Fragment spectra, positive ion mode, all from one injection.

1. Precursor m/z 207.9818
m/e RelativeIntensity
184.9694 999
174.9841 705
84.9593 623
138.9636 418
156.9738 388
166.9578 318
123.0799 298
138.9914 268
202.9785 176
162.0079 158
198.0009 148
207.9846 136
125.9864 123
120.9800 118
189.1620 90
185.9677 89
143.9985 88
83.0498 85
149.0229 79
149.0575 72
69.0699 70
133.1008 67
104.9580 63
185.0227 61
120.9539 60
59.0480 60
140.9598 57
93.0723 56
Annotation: Likely inorganic or metal-containing ion. Retention time: 4.4 min.

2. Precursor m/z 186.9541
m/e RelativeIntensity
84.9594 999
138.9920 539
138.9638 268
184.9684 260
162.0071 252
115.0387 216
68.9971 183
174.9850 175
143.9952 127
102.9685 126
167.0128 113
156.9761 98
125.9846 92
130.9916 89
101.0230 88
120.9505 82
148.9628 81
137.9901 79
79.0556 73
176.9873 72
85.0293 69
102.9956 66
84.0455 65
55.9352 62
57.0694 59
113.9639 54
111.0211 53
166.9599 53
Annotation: Probably not a sample metabolite as such: calcium adduct ion, CaC8H3OS+. Retention time: 3.2 min.

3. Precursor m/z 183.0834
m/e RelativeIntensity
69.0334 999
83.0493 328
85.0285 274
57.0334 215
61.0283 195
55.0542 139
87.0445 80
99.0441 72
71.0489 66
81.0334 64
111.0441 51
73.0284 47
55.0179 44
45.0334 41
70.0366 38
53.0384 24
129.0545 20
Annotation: [M+H]+ of C6H14O6; a weak lead is Mannitol, OCC(O)C(O)C(O)C(O)CO or something close to it. Retention time: 0.9 min.
Peaks:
45.0334: C2H5O+ loss of C4H10O5
55.0179: C3H3O+ loss of C3H12O5
55.0542: C4H7+ loss of C2H8O6
57.0334: C3H5O+ loss of C3H10O5
61.0283: C2H5O2+ loss of C4H10O4
69.0334: C4H5O+ loss of C2H10O5
71.0489: C4H7O+ loss of C2H8O5
73.0284: C3H5O2+ loss of C3H10O4
81.0334: C5H5O+ loss of CH10O5
83.0493: C5H7O+ loss of CH8O5
85.0285: C4H5O2+ loss of C2H10O4
87.0445: C4H7O2+ loss of C2H8O4
99.0441: C5H7O2+ loss of CH8O4
111.0441: C6H7O2+ loss of H8O4
Chance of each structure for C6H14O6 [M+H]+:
Mannitol, OCC(O)C(O)C(O)C(O)CO 0.57
3-[(1S)-1,2-dihydroxyethoxy]butane-1,2,4-triol, OCC(O)OC(CO)C(O)CO 0.06
hexane-1,1,2,4,5,6-hexol, OCC(O)C(O)CC(O)C(O)O 0.05
2-(hydroxymethyl)pentane-1,2,3,4,5-pentol, OCC(O)C(O)C(O)(CO)CO 0.05
OCC(O)C(O)C(O)CC(O)O (in silico) 0.03
none of these 0.24

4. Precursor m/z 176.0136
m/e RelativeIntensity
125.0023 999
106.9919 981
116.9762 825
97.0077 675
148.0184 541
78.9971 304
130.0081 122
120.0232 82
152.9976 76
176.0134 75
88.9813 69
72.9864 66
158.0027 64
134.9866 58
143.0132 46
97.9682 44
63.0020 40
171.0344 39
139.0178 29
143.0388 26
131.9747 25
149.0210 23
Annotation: Probably not a sample metabolite as such: calcium adduct ion, CaC8H8O2+. Retention time: 2.3 min.

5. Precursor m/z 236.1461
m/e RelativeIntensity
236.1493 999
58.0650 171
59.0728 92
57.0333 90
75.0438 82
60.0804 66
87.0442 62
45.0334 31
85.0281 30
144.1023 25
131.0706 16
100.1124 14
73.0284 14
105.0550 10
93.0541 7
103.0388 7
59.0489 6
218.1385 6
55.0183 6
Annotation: Likely C[N+](C)(C)C(CCOCC(O)CO)C(=O)[O-] (C10H21NO5, [M+H]+). Retention time: 0.9 min.
Peaks:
45.0334: C2H5O+ loss of C8H17NO4
57.0333: C3H5O+ loss of C7H17NO4
58.0650: C3H8N+ loss of C7H14O5
60.0804: C3H10N+ protonated trimethylamine
73.0284: C3H5O2+ loss of C7H17NO3
75.0438: C3H7O2+ loss of C7H15NO3
85.0281: C4H5O2+ loss of C6H17NO3
87.0442: C4H7O2+ loss of C6H15NO3
93.0541: C3H9O3+ loss of C7H13NO2
100.1124: C6H14N+ loss of C4H8O5
103.0388: C4H7O3+ loss of C6H15NO2
105.0550: C4H9O3+ loss of C6H13NO2
131.0706: C6H11O3+ loss of C4H11NO2
144.1023: C7H14NO2+ loss of C3H8O3
236.1493: precursor
Chance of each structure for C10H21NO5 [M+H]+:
C[N+](C)(C)C(CCOCC(O)CO)C(=O)[O-] 0.76
none of these 0.24

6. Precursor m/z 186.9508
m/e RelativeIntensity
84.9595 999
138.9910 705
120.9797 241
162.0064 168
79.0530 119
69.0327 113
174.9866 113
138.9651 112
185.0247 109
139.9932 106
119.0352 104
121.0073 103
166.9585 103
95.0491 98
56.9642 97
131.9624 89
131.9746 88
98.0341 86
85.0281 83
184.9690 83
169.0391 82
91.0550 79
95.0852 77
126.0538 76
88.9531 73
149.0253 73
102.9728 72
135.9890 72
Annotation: Probably not a sample metabolite as such: calcium adduct ion, CaC8H3OS+. This scan alone may not settle the call. Retention time: 4.7 min.

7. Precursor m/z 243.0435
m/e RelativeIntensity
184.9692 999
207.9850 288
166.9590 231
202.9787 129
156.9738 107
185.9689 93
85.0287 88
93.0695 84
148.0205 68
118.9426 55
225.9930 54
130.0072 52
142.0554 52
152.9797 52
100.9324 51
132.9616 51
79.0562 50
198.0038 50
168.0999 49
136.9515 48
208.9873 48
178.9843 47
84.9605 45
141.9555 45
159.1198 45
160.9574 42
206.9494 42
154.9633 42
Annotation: Likely inorganic or metal-containing ion. Retention time: 3.4 min.

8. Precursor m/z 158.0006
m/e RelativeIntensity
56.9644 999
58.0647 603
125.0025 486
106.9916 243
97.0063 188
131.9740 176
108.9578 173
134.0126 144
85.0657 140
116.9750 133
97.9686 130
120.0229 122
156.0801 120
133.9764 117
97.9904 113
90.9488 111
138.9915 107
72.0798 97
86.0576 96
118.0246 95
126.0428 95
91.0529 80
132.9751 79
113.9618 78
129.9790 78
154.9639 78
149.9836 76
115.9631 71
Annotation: Probably not a sample metabolite as such: calcium adduct ion, CaC6H7ONa+. Retention time: 4.6 min.

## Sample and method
Species: Taonia atomaria
Mass spectrometer: LCMS q-TOF
Study design: Surface metabolome of the brown alga Taonia atomaria was compared between basal, median and apical thallus parts sampled at two sites. Surface extracts were made by a 5 s methanol dip and analysed by LC-QToF MS in positive mode.
Sample metadata: extract: methanol surface dip (5 s); material: thallus surface
Title: Taonia atomaria intrathallE project LCMS pos
Repository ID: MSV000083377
